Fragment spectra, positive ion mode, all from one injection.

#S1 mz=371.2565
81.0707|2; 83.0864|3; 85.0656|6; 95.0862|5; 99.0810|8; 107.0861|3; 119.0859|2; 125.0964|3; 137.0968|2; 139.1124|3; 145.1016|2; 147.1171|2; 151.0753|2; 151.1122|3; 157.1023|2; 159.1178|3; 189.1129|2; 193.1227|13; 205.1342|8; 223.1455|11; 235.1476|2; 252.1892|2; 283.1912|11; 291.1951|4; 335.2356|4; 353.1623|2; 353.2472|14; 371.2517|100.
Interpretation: Precursor loses H2O to 353.2472, 2 H2O to 335.2356. Low-mass fragments fit 159.1178 C12H15+, 157.1023 C12H13+, 151.1122 C10H15O+, 147.1171 C11H15+, 145.1016 C11H13+, 139.1124 C9H15O+, 137.0968 C9H13O+, 119.0859 C9H11+, 107.0861 C8H11+, 99.0810 C6H11O+, 95.0862 C7H11+, 85.0656 C5H9O+, 83.0864 C6H11+, 81.0707 C6H9+. Formula: undetermined. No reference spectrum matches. Retention 5.5 min.

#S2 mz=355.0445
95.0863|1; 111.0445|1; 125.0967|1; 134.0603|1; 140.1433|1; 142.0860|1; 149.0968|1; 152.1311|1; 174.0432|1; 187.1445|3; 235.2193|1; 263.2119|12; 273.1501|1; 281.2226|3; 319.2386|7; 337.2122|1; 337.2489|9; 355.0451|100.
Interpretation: Low-mass fragments fit 149.0968 C10H13O+, 140.1433 C9H18N+, 125.0967 C8H13O+, 111.0445 C6H7O2+, 95.0863 C7H11+. Formula: undetermined. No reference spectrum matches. Retention 5.5 min.

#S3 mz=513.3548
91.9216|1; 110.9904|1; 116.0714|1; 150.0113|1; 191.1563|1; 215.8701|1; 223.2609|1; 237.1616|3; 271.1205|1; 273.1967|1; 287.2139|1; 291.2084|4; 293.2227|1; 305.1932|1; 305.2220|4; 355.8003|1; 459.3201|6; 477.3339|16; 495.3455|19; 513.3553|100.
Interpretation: Precursor loses H2O to 495.3455, 2 H2O to 477.3339. Tentative formulas, best first: C27H49N2O7+ (score 0.53, explains 73%). If right, neutral C27H48N2O7, [M+H]+. Under C27H49N2O7+: fragments: 495.3455 C27H47N2O6+, 477.3339 C27H45N2O5+, 293.2227 C17H29N2O2+, 291.2084 C17H27N2O2+, 273.1967 C17H25N2O+, 237.1616 C13H21N2O2+, 116.0714 C5H10NO2+. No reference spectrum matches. Retention 5.5 min.

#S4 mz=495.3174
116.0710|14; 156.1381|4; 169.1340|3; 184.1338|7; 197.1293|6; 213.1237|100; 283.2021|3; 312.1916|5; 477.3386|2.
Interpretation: Best ion formula, uncertain: C25H43N4O6+. Confidence 0.67. Retention 5.6 min.
Fragment ions: 116.0710: C5H10NO2+; 184.1338: C10H18NO2+; 197.1293: C10H17N2O2+; 213.1237: C10H17N2O3+; 312.1916: C15H26N3O4+

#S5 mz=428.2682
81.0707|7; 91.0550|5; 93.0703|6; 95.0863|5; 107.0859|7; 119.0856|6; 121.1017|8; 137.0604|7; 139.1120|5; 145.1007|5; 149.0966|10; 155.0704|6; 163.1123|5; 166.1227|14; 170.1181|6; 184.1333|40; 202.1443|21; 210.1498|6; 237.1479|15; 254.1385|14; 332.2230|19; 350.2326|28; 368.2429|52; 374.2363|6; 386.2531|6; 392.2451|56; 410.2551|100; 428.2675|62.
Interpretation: Low-mass fragments fit 149.0966 C10H13O+, 121.1017 C9H13+, 119.0856 C9H11+, 107.0859 C8H11+, 93.0703 C7H9+, 81.0707 C6H9+. Formula: undetermined. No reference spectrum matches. Retention 5.6 min.

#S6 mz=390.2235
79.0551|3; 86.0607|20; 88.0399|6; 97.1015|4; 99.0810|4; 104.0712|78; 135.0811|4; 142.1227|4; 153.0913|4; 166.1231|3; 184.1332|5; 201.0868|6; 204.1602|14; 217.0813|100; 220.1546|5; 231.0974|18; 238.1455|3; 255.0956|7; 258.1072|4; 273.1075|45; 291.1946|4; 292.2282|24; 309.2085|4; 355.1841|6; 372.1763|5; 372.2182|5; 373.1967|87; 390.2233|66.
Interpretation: Low-mass fragments fit 104.0712 C4H10NO2+, 88.0399 C3H6NO2+, 86.0607 C4H8NO+. Formula: undetermined. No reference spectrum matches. Retention 5.7 min.

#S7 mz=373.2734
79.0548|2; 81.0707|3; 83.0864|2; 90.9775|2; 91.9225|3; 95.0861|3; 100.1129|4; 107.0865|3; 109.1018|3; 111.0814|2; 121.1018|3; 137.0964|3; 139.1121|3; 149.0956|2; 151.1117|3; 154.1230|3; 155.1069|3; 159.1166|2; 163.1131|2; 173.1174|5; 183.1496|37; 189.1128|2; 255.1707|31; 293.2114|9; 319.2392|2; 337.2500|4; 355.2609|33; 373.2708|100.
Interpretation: Low-mass fragments fit 163.1131 C11H15O+, 121.1018 C9H13+, 111.0814 C7H11O+, 109.1018 C8H13+, 107.0865 C8H11+, 100.1129 C6H14N+, 95.0861 C7H11+, 83.0864 C6H11+, 81.0707 C6H9+, 79.0548 C6H7+. Formula: undetermined. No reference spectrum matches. Retention 5.7 min.

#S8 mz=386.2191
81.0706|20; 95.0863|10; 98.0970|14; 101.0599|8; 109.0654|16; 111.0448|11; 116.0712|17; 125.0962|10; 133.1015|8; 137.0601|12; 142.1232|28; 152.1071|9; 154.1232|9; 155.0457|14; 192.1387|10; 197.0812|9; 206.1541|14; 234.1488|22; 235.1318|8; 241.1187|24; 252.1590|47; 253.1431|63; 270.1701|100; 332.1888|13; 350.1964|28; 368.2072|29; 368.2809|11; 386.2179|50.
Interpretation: Likely formula C19H31NO7 ([M+H]+, ion C19H32NO7+). Confidence 0.75. Retention 5.7 min.
Fragment ions: 81.0706: C6H9+; 95.0863: C7H11+; 98.0970: C6H12N+; 101.0599: C5H9O2+; 109.0654: C7H9O+; 111.0448: C6H7O2+; 116.0712: C5H10NO2+; 125.0962: C8H13O+; 133.1015: C10H13+; 137.0601: C8H9O2+; 142.1232: C8H16NO+; 152.1071: C9H14NO+; 154.1232: C9H16NO+; 192.1387: C12H18NO+; 197.0812: C10H13O4+; 206.1541: C13H20NO+; 234.1488: C14H20NO2+; 270.1701: C14H24NO4+; 350.1964: C19H28NO5+; 368.2072: C19H30NO6+; 386.2179: precursor

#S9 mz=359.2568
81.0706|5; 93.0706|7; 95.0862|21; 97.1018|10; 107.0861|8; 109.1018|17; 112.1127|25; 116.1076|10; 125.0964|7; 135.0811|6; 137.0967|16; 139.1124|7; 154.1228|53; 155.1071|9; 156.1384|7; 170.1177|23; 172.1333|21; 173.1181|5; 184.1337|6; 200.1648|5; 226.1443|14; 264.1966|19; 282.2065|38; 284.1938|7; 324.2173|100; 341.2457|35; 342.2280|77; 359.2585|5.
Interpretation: Best ion formula, uncertain: C23H35O3+. This scan alone may not settle the call. Retention 5.8 min.

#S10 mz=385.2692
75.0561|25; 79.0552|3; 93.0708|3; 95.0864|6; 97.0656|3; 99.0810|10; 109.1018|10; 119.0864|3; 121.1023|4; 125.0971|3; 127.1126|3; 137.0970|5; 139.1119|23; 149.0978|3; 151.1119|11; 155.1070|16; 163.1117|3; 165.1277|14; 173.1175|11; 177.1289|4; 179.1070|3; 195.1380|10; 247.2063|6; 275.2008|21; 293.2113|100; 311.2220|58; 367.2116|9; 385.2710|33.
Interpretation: Best ion formula, uncertain: C20H37N2O5+. This ion alone may not settle the call. Confidence 0.62. Retention 5.9 min.
Fragment ions: 75.0561: C2H7N2O+; 95.0864: C7H11+; 99.0810: C6H11O+; 109.1018: C8H13+; 121.1023: C9H13+; 137.0970: C9H13O+; 139.1119: C9H15O+; 151.1119: C10H15O+; 155.1070: C9H15O2+; 165.1277: C11H17O+; 173.1175: C9H17O3+; 195.1380: C12H19O2+; 247.2063: C17H27O+; 275.2008: C18H27O2+; 293.2113: C18H29O3+; 311.2220: C18H31O4+; 385.2710: precursor

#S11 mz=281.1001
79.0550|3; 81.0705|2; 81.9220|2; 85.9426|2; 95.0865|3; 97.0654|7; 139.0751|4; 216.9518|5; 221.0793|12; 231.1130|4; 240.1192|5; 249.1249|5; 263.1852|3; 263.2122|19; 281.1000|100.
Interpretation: Likely formula C12H18O6 ([M+Na]+, ion C12H18NaO6+). Retention 6.0 min.

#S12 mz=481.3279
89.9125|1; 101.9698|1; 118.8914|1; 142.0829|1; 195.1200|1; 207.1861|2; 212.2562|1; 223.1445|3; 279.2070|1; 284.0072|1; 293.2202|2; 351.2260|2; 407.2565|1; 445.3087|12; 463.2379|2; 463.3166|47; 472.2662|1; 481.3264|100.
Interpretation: Best ion formula, uncertain: C26H45N2O6+. This ion alone may not settle the call. Confidence 0.64. Retention 6.0 min.
Fragment ions: 223.1445: C12H19N2O2+; 445.3087: C26H41N2O4+; 463.3166: C26H43N2O5+; 481.3264: precursor

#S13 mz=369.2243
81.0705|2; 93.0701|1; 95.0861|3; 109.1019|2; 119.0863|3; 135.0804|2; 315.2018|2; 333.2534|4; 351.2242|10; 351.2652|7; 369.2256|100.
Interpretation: Low-mass fragments fit 119.0863 C9H11+, 109.1019 C8H13+, 95.0861 C7H11+, 93.0701 C7H9+, 81.0705 C6H9+. Formula: undetermined. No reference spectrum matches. Retention 6.0 min.

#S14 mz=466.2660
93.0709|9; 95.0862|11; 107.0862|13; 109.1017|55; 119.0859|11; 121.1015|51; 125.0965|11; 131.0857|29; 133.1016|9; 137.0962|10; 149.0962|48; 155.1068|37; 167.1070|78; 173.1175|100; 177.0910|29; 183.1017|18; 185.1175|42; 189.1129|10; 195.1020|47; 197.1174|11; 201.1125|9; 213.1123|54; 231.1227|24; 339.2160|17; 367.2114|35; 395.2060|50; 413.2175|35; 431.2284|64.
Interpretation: Likely formula C21H36O10 ([M+NH4]+, ion C21H40NO10+). Confidence 0.77. Retention 6.0 min.
Fragment ions: 93.0709: C7H9+; 95.0862: C7H11+; 107.0862: C8H11+; 109.1017: C8H13+; 119.0859: C9H11+; 121.1015: C9H13+; 125.0965: C8H13O+; 131.0857: C10H11+; 133.1016: C10H13+; 137.0962: C9H13O+; 149.0962: C10H13O+; 155.1068: C9H15O2+; 167.1070: C10H15O2+; 173.1175: C9H17O3+; 177.0910: C11H13O2+; 183.1017: C10H15O3+; 185.1175: C10H17O3+; 189.1129: C9H17O4+; 195.1020: C11H15O3+; 197.1174: C11H17O3+; 201.1125: C10H17O4+; 213.1123: C11H17O4+; 231.1227: C11H19O5+; 367.2114: C20H31O6+; 413.2175: C21H33O8+; 431.2284: C21H35O9+

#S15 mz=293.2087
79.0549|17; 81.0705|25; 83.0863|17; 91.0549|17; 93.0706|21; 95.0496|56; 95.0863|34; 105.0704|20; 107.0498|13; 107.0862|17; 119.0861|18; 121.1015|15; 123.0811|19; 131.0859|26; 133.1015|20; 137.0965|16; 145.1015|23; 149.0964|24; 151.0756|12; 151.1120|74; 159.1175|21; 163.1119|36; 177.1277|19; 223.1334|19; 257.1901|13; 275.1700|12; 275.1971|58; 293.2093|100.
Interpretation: Low-mass fragments fit 95.0863 C7H11+, 93.0706 C7H9+, 91.0549 C7H7+, 83.0863 C6H11+, 81.0705 C6H9+, 79.0549 C6H7+. Possible markers: 91.0549 (benzyl or tropylium). Tentative formulas, best first: C13H29N2O5+ (score 0.44, explains 96%). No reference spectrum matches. Retention 6.0 min.

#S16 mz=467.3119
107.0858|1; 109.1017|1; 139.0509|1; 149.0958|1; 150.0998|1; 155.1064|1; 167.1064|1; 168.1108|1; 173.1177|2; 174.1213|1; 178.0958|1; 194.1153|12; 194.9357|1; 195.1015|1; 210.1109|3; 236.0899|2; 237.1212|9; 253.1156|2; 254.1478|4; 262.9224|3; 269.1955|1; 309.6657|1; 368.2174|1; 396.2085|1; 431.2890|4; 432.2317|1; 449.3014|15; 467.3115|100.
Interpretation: Precursor loses H2O to 449.3014. Tentative formulas, best first: C25H43N2O6+ (score 0.73, explains 58%). If right, neutral C25H42N2O6, [M+H]+. Under C25H43N2O6+: peaks explained: 449.3014 C25H41N2O5+, 195.1015 C11H15O3+, 173.1177 C9H17O3+, 167.1064 C10H15O2+, 155.1064 C9H15O2+, 109.1017 C8H13+, 107.0858 C8H11+. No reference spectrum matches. Retention 6.1 min.

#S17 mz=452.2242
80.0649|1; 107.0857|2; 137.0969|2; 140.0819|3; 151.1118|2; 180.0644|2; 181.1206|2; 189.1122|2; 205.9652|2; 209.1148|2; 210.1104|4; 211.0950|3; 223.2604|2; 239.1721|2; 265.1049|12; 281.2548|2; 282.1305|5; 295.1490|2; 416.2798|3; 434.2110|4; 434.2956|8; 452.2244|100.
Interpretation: Low-mass fragments fit 140.0819 C6H10N3O+, 137.0969 C9H13O+, 107.0857 C8H11+. Formula: undetermined. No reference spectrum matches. Retention 6.1 min.

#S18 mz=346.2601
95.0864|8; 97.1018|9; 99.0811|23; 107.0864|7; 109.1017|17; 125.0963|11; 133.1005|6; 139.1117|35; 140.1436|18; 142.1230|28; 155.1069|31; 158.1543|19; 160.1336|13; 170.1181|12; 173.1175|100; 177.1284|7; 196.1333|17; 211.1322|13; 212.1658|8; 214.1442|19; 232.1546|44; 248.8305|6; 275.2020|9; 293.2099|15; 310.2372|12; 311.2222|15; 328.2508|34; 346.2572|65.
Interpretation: Precursor loses H2O to 328.2508. Tentative formulas, best first: C18H36NO5+ (score 0.89, explains 84%). If right, neutral C18H35NO5, [M+H]+. Under C18H36NO5+: assigned ions: 328.2508 C18H34NO4+, 311.2222 C18H31O4+, 275.2020 C18H27O2+, 232.1546 C11H22NO4+, 214.1442 C11H20NO3+, 212.1658 C12H22NO2+, 177.1284 C12H17O+, 173.1175 C9H17O3+, 170.1181 C9H16NO2+, 160.1336 C8H18NO2+, 158.1543 C9H20NO+, 155.1069 C9H15O2+, 142.1230 C8H16NO+, 140.1436 C9H18N+, 139.1117 C9H15O+, 125.0963 C8H13O+, 109.1017 C8H13+, 107.0864 C8H11+, 99.0811 C6H11O+, 97.1018 C7H13+, 95.0864 C7H11+. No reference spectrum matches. Retention 6.1 min.

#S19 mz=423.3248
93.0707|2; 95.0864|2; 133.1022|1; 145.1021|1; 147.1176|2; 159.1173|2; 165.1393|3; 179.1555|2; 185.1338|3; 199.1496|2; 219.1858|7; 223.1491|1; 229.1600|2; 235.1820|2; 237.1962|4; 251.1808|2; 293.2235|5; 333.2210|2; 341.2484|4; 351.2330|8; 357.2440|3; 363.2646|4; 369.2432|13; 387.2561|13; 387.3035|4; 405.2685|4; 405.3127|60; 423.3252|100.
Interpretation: Low-mass fragments fit 165.1393 C10H17N2+. Tentative formulas, best first: C22H48O5P+ (score 0.14, explains 40%). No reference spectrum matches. Retention 6.2 min.

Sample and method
Species: Mus musculus
Acquired on: Q Exactive
Sample metadata: health: healthy; time: day 75; material: feces; treatment: iron-enriched diet (0.6% Fe); extract: methanol-water (4:1); method: C18 reverse phase, positive ESI, Q Exactive
Data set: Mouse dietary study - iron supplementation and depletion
